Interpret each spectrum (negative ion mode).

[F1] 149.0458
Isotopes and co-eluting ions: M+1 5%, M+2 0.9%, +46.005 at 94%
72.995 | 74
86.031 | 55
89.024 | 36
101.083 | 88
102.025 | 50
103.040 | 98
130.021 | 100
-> Tentative composition C5H9O5-. Much of the strong signal is not assigned to this ion. tR 0.8 min. CE 15.

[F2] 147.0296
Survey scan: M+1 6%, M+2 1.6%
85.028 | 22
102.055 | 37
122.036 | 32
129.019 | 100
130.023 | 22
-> Ion C5H7O5-, likely [M-H]- of C5H8O5; structure open. Much of the strong signal is not assigned to this ion. tR 1.0 min. CE 15.

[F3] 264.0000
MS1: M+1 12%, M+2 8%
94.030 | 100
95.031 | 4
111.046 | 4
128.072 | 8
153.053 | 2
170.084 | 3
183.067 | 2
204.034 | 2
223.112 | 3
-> Candidate ion formulas, none certain: C8H10NO5S2- (53% of fragment height). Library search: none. tR 1.0 min. CE 15.

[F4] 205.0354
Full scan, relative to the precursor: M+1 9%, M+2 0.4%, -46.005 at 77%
79.020 | 20 (C5H3O-)
113.009 | 13 (CH5O6-)
125.025 | 100 (C6H5O3-)
126.030 | 41
-> Tentative composition C7H9O7-. Confidence 0.61. tR 1.1 min. CE 15.

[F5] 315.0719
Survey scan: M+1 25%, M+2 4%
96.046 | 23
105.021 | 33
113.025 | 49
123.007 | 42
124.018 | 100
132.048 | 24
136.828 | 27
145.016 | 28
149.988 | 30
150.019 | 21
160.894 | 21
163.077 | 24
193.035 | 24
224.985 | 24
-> Formula: undetermined. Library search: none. tR 1.4 min. CE 15.

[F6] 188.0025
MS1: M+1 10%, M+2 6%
79.958 | 35
85.029 | 18 (C4H5O2-)
105.034 | 26
108.042 | 8
108.045 | 27 (C6H6NO-)
108.900 | 13
110.032 | 21
111.008 | 100 (C5H3O3-)
131.039 | 19
146.083 | 73
166.867 | 14
-> Ion C6H6NO4S-, likely [M-H]- of C6H7NO4S; structure open. A better scan would help confirm this. Confidence 0.93. tR 1.6 min. CE 15.

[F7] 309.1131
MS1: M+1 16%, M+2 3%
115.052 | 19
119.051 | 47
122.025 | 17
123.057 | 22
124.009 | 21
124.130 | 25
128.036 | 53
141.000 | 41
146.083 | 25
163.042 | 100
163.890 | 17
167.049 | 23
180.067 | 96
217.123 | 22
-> Formula: undetermined. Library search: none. tR 1.8 min. CE 15.

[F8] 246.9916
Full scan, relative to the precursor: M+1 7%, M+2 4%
93.036 | 6 (C6H5O-)
108.021 | 11
121.032 | 6
122.037 | 19
123.045 | 100 (C7H7O2-)
124.049 | 7
152.012 | 38
152.047 | 26
153.050 | 4
167.034 | 15 (C8H7O4-)
167.038 | 5
167.072 | 11
167.879 | 4
246.995 | 5
-> Ion C8H7O7S-, likely [M-H]- of C8H8O7S; structure open. Class: Benzene and substituted derivatives. A better scan would help confirm this. Confidence 0.92. tR 2.0 min. CE 15.
Chance of each structure for C8H8O7S [M-H]-: vanillic acid sulfateacid lactone, COc1cc(C(=O)O)ccc1OS(=O)(=O)O 0.17; 4-methoxy-3-(sulfooxy)benzoic acid, COc1ccc(C(=O)O)cc1OS(=O)(=O)O 0.15; not listed 0.68

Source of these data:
Instrument: Waters SYNAPT G2-S
